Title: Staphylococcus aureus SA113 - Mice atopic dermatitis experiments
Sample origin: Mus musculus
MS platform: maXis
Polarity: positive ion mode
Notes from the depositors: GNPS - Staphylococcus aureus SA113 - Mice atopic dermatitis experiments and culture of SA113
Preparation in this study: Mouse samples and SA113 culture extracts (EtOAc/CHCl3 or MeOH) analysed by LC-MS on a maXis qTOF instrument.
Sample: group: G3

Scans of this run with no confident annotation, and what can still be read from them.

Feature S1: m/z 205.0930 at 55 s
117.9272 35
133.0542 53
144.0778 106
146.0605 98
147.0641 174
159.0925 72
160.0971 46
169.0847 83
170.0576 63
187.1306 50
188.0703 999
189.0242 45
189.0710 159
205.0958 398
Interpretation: Formula candidates: C9H12F3N2+ (score 0.29, explains 20%).

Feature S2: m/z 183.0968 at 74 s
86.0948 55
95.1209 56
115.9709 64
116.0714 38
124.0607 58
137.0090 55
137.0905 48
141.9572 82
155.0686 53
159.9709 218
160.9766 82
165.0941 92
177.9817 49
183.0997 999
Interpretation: Likely inorganic or metal-containing ion. This scan alone may not settle the call.

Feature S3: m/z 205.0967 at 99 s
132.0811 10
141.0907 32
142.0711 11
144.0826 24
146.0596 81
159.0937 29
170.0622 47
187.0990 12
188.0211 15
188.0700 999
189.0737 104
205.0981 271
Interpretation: Tentatively Tryptophan, NC(Cc1c[nH]c2ccccc12)C(=O)O or a related isomer (C11H12N2O2, [M+H]+). Class: Indoles and derivatives.
Chance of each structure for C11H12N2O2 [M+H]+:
Tryptophan, NC(Cc1c[nH]c2ccccc12)C(=O)O: 0.45
none of these: 0.55
Peak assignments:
m/z 146.0596 C9H8NO+ (loss of C2H5NO)
m/z 188.0700 C11H10NO2+ (loss of NH3)
m/z 205.0981 C11H13N2O2+ (precursor)

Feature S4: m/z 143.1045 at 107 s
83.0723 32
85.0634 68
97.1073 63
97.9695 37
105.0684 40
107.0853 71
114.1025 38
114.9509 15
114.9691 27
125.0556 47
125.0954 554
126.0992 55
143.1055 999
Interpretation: Ion C8H15O2+, likely [M+H]+ of C8H14O2; structure open. This scan alone may not settle the call.
Chance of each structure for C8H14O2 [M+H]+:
gamma-Octanolactone, CCCCC1CCC(=O)O1: 0.09
3,6-Octanedione, CCC(=O)CCC(=O)CC: 0.04
6-methylheptane-2,5-dione, CC(=O)CCC(=O)C(C)C: 0.03
3-methylheptane-2,6-dione, CC(=O)CCC(C)C(C)=O: 0.03
2,5-Octanedione, CCCC(=O)CCC(C)=O: 0.03
none of these: 0.78
Peak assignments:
m/z 85.0634 C5H9O+ (loss of C3H6O)
m/z 107.0853 C8H11+ (loss of 2 H2O)
m/z 125.0954 C8H13O+ (loss of H2O)
m/z 143.1055 C8H15O2+ (precursor)

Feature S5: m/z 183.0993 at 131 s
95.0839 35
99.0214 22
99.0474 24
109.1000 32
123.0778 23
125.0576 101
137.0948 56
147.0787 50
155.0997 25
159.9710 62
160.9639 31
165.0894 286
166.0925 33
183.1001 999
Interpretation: Tentative composition C10H15O3+.

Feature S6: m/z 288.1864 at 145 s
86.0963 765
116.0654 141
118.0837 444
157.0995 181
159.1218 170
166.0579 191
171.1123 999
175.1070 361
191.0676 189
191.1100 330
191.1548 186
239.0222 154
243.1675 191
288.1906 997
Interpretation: Losses from the precursor: CH3NO to 243.1675. By mass alone: 86.0963 C5H12N+. Possible markers: 86.0963 (leucine or isoleucine immonium).

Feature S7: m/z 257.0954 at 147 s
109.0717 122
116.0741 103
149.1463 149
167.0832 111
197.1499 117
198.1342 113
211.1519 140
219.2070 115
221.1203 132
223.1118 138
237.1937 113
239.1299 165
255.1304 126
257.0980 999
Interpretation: Losses from the precursor: H2S to 223.1118, HCl to 221.1203.

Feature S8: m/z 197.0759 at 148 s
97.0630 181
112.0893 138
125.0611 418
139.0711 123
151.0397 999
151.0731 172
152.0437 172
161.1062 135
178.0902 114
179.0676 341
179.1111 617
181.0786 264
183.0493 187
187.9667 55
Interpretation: Losses from the precursor: H2O to 179.0676, CH2O2 to 151.0731.

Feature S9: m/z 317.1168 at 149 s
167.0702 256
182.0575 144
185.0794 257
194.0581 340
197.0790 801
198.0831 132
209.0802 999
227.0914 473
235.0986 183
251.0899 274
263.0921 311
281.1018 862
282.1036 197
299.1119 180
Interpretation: Tentative composition C14H21O8+.
Peak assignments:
m/z 167.0702 C9H11O3+
m/z 185.0794 C9H13O4+
m/z 209.0802 C11H13O4+
m/z 227.0914 C11H15O5+ (loss of C3H6O3)
m/z 235.0986 C13H15O4+ (loss of CH6O4)
m/z 251.0899 C13H15O5+ (loss of CH6O3)
m/z 263.0921 C14H15O5+ (loss of 3 H2O)
m/z 281.1018 C14H17O6+ (loss of 2 H2O)
m/z 299.1119 C14H19O7+ (loss of H2O)

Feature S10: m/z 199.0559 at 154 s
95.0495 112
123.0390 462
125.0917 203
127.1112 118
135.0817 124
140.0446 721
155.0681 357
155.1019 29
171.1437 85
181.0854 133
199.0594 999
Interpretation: Losses from the precursor: CO2 to 155.0681. By mass alone: 140.0446 C5H6N3O2+.

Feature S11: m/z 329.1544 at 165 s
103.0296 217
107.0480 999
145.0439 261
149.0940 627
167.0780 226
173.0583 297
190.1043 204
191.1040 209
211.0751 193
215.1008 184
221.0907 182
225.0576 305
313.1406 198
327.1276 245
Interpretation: Losses from the precursor: C6H12O6 to 149.0940.

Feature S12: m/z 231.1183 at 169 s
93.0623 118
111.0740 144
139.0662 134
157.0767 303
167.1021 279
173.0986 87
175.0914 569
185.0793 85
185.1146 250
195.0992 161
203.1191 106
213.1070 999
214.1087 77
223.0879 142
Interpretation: Losses from the precursor: 2 H2O to 195.0992, CH2O2 to 185.1146.

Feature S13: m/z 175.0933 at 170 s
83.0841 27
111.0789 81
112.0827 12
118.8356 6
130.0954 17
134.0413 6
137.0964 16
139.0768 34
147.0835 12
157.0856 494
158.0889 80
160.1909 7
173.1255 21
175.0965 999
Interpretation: Losses from the precursor: H2O to 157.0856, CH2O2 + H2O to 111.0789. By mass alone: 83.0841 C6H11+.

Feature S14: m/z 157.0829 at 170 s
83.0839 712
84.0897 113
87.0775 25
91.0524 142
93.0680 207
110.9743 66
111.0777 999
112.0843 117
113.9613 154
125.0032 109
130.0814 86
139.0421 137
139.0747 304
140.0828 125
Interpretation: Losses from the precursor: H2O to 139.0747, CH2O2 to 111.0777, CH2O2 + H2O to 93.0680, C2H2O3 to 83.0839.

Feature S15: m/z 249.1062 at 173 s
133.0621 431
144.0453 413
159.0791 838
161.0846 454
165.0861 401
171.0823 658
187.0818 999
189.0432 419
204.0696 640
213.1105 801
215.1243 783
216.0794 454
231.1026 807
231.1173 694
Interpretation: Not annotated.

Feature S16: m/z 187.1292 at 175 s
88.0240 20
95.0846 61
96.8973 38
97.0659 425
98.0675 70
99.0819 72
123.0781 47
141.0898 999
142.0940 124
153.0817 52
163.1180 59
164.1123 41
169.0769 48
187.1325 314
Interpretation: Ion C10H19O3+, likely [M+H]+ of C10H18O3; structure open.
Peak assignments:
m/z 95.0846 C7H11+ (loss of C3H8O3)
m/z 97.0659 C6H9O+ (loss of C4H10O2)
m/z 99.0819 C6H11O+ (loss of C4H8O2)
m/z 141.0898 C8H13O2+ (loss of C2H6O)
m/z 187.1325 C10H19O3+ (precursor)

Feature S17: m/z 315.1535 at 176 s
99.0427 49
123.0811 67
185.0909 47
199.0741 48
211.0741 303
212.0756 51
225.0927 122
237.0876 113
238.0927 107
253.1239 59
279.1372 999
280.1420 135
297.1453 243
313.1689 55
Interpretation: Ion C19H23O4+, likely [M+H]+ of C19H22O4; structure open. This scan alone may not settle the call.
Chance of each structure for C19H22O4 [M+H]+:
Oc1ccc2cc1Oc1ccc(cc1)CCC(O)CC(O)CC2: 0.26
Oc1ccc2cc1Oc1ccc(cc1)CCCCC(O)C(O)C2 (in silico): 0.03
Oc1ccc2cc1Oc1ccc(cc1)C(O)CCCC(O)CC2: 0.03
none of these: 0.68
Peak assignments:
m/z 99.0427 C5H7O2+
m/z 123.0811 C8H11O+
m/z 199.0741 C13H11O2+
m/z 211.0741 C14H11O2+
m/z 225.0927 C15H13O2+ (loss of C4H10O2)
m/z 253.1239 C17H17O2+ (loss of C2H6O2)
m/z 279.1372 C19H19O2+ (loss of 2 H2O)

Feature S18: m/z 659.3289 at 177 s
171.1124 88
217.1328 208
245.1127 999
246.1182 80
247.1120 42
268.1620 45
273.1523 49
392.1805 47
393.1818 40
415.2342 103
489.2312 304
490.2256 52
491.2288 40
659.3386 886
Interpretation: Likely CC(NC(=O)C(N)C(C)C)C(=O)N1CCCC1C(=O)NC(Cc1ccccc1)C(=O)N1CCCC1C(=O)NC(CCC(=O)O)C(=O)O or a close isomer (C32H46N6O9, [M+H]+). Class: Carboxylic acids and derivatives.
Chance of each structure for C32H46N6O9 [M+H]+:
CC(NC(=O)C(N)C(C)C)C(=O)N1CCCC1C(=O)NC(Cc1ccccc1)C(=O)N1CCCC1C(=O)NC(CCC(=O)O)C(=O)O: 0.76
none of these: 0.24
Peak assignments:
m/z 171.1124 C8H15N2O2+
m/z 217.1328 C13H17N2O+
m/z 247.1120 C18H15O+
m/z 268.1620 C8H22N5O5+
m/z 273.1523 C6H21N6O6+
m/z 659.3386 C32H47N6O9+ (precursor)

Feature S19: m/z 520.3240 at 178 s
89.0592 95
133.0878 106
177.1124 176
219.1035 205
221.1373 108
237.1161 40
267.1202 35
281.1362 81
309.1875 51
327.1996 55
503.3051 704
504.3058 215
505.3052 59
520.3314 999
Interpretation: Losses from the precursor: NH3 to 503.3051. By mass alone: 89.0592 C4H9O2+. Formula candidates: C29H46NO7+ (score 0.49, explains 90%).

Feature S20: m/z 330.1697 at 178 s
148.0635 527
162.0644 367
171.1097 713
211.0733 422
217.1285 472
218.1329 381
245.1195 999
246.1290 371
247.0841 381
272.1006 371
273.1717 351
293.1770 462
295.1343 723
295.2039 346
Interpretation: Losses from the precursor: H2O + NH3 to 295.1343.

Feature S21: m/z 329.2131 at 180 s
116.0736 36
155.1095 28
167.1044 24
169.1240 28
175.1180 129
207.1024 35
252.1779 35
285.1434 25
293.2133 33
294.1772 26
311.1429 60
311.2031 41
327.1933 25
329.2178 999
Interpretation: Losses from the precursor: H2O + NH3 to 294.1772. By mass alone: 169.1240 C10H17O2+.

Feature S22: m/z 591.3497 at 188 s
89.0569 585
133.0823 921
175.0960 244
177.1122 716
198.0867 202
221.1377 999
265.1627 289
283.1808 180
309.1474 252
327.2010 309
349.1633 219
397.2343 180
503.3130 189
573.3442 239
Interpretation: Likely HO-PEG13-OH, OCCOCCOCCOCCOCCOCCOCCOCCOCCOCCOCCOCCOCCO (C26H54O14, [M+H]+).

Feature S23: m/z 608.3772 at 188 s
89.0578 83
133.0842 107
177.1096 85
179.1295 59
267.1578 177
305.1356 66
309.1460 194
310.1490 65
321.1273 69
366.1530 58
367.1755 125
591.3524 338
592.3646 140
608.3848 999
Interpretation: Tentative composition C26H58NO14+. This ion alone may not settle the call.

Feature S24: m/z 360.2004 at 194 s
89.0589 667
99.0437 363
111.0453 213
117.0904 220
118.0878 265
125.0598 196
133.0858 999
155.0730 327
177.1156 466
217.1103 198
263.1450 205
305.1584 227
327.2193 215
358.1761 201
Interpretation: By mass alone: 118.0878 C5H12NO2+, 89.0589 C4H9O2+. Possible markers: 89.0589 (polyethylene glycol unit).

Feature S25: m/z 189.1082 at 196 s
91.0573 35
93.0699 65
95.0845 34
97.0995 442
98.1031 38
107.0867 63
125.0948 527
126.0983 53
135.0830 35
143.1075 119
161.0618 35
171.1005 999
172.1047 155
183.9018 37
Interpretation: Tentatively Azelaic acid, O=C(O)CCCCCCCC(=O)O (C9H16O4, [M+H]+). Class: Fatty Acyls.
Chance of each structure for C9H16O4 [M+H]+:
Azelaic acid, O=C(O)CCCCCCCC(=O)O: 0.67
none of these: 0.33
Peak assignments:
m/z 93.0699 C7H9+ (loss of C2H8O4)
m/z 107.0867 C8H11+ (loss of CH6O4)
m/z 125.0948 C8H13O+ (loss of CH2O2 + H2O)
m/z 143.1075 C8H15O2+ (loss of CH2O2)
m/z 171.1005 C9H15O3+ (loss of H2O)

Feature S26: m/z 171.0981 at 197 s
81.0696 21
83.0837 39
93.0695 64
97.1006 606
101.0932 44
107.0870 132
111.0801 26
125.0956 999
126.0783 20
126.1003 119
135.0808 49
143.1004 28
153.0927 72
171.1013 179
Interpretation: By mass alone: 107.0870 C8H11+.

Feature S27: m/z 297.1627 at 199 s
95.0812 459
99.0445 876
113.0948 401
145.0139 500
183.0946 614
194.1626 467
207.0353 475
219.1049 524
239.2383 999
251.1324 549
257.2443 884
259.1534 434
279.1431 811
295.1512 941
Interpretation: Unassigned.

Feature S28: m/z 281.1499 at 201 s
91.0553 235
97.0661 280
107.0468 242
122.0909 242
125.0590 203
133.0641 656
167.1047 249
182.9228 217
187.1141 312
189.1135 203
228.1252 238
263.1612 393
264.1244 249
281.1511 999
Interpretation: Losses from the precursor: NH3 to 264.1244.

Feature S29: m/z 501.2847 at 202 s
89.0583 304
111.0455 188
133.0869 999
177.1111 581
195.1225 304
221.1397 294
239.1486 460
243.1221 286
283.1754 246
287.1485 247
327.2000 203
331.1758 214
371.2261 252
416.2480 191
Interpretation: By mass alone: 111.0455 C6H7O2+, 89.0583 C4H9O2+. Possible markers: 89.0583 (polyethylene glycol unit).
